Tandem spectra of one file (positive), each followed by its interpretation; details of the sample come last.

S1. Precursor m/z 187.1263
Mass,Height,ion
83.0857,10,C6H11+ from *C1CCCCC1
88.0216,100,C3H6NS+ (C6H13N lost)
105.0482,5,C3H9N2S+ (C6H10 lost)
178.9337,4,
187.1262,42,precursor
ID: Likely 3-cyclohexyl-1,1-dimethylthiourea, CN(C)C(=S)NC1CCCCC1 (C9H18N2S, [M+H]+). Retention 16 s.
Chance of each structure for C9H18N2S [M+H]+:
  3-cyclohexyl-1,1-dimethylthiourea, CN(C)C(=S)NC1CCCCC1: 0.75
  something else: 0.25

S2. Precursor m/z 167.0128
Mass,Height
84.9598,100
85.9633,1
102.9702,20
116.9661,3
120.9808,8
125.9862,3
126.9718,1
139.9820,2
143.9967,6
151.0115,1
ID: Reads as inorganic or metal-containing ion. Retention 32 s.

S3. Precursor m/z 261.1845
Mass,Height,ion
88.0219,2,
116.0528,6,
141.1232,1,
146.1068,1,
163.1123,2,C11H15O+ (C6H10O lost)
205.1225,11,C13H17O2+ (C4H8 lost)
219.1747,3,C15H23O+ (C2H2O lost)
261.1847,100,precursor
ID: Likely formula C17H24O2 ([M+H]+, ion C17H25O2+). Retention 19 s.

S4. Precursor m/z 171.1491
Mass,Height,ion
83.0857,12,C6H11+ (C3H8N2O lost)
87.0838,1,
89.0710,77,C3H9N2O+ (C6H10 lost)
90.0742,2,
95.0487,1,
114.8630,1,
126.9800,1,
171.1493,100,precursor
ID: Likely formula C9H18N2O ([M+H]+, ion C9H19N2O+). Retention 3 s.
Chance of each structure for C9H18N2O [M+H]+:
  3-Cyclohexyl-1,1-dimethylurea, CN(C)C(=O)NC1CCCCC1: 0.24
  1-Cyclohexyl-3-ethylurea, CCNC(=O)NC1CCCCC1: 0.05
  something else: 0.71

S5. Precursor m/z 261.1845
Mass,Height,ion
116.0527,3,
116.9122,1,
149.0231,2,
157.1806,2,
163.1111,2,C11H15O+ (C6H10O lost)
205.1222,13,C13H17O2+ (C4H8 lost)
206.1262,2,
219.1748,3,C15H23O+ (C2H2O lost)
261.1848,100,precursor
ID: Composition C17H25O2+; not identified further. A better scan would help confirm this. Retention 14 s.
Chance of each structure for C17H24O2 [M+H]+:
  CC(=O)Oc1c2cc(C(C)(C)C)cc1CCCCC2: 0.16
  something else: 0.84

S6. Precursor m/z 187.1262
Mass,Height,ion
83.0854,15,C6H11+ from *C1CCCCC1
88.0216,100,C3H6NS+ (C6H13N lost)
89.0249,4,
142.0694,5,C7H12NS+ (C2H7N lost)
187.1265,51,precursor
ID: Likely 3-cyclohexyl-1,1-dimethylthiourea, CN(C)C(=S)NC1CCCCC1 (C9H18N2S, [M+H]+). Retention 10 s.
Chance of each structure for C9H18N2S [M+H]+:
  3-cyclohexyl-1,1-dimethylthiourea, CN(C)C(=S)NC1CCCCC1: 0.75
  something else: 0.25

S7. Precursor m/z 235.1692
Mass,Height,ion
179.1075,24,C11H15O2+ (C4H8 lost)
180.1100,5,
221.0970,5,
235.1691,100,precursor
ID: Likely formula C15H22O2 ([M+H]+, ion C15H23O2+). Retention 16 s.
Chance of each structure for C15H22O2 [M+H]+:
  tert-butyl undeca-2,4-diynoate, CCCCCCC#CC#CC(=O)OC(C)(C)C: 0.07
  butyl 4-butan-2-ylbenzoate, CCCCOC(=O)c1ccc(C(C)CC)cc1: 0.04
  something else: 0.89

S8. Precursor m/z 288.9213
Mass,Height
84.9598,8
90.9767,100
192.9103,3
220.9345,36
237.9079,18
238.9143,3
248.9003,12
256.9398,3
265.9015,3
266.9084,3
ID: Reads as inorganic or metal-containing ion. Retention 32 s.

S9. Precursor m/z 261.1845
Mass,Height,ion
116.0525,6,
146.1205,2,
149.0234,3,
152.0537,2,
163.1118,4,C11H15O+ (C6H10O lost)
205.1221,10,C13H17O2+ (C4H8 lost)
219.1740,2,C15H23O+ (C2H2O lost)
220.1796,2,
261.1845,100,precursor
ID: Likely formula C17H24O2 ([M+H]+, ion C17H25O2+). A better scan would help confirm this. Retention 24 s.

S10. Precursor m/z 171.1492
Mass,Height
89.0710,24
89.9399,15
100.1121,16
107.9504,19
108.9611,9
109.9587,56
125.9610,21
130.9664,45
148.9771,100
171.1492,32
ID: Ion formula probably C9H19N2O+. Much of the strong signal is not assigned to this ion. Retention 34 s.

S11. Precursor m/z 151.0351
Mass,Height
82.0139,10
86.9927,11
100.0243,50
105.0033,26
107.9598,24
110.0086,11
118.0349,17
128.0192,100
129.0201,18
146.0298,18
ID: Probably not a sample metabolite as such: magnesium adduct ion, MgC5H7N2O2+. Retention 35 s.

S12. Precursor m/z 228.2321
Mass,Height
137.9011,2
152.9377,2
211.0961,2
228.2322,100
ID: Ion formula probably C14H30NO+. Retention 25 s.

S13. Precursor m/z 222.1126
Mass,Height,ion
91.0542,10,C7H7+ (C5H9NO3 lost)
119.0492,41,C8H7O+ (C4H9NO2 lost)
135.0440,14,C8H7O2+ (C4H9NO lost)
163.0392,22,C9H7O3+ (C3H9N lost)
163.0754,6,C10H11O2+ (C2H5NO lost)
176.9809,15,
178.1226,43,C11H16NO+ (CO2 lost)
179.1257,6,
199.9961,15,
222.1125,100,precursor
ID: Ion formula probably C12H16NO3+. Retention 31 s.

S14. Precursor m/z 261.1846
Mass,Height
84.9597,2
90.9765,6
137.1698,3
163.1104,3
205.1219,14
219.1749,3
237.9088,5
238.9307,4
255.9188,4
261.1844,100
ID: Ion formula probably C17H25O2+. A better scan would help confirm this. Retention 34 s.

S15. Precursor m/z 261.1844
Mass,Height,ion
116.0529,3,
163.1113,2,C11H15O+ (C6H10O lost)
169.1006,2,
205.1225,10,C13H17O2+ (C4H8 lost)
219.1749,6,C15H23O+ (C2H2O lost)
261.1845,100,precursor
ID: Likely formula C17H24O2 ([M+H]+, ion C17H25O2+). Retention 8 s.

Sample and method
Acquired on: Q Exactive
Study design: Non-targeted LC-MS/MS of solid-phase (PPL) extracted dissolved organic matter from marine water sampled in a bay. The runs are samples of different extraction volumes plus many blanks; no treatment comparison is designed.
Sample: method: positive mode; run type: blank
Study: Marine DOM Hawaii K-Bay Survey
MassIVE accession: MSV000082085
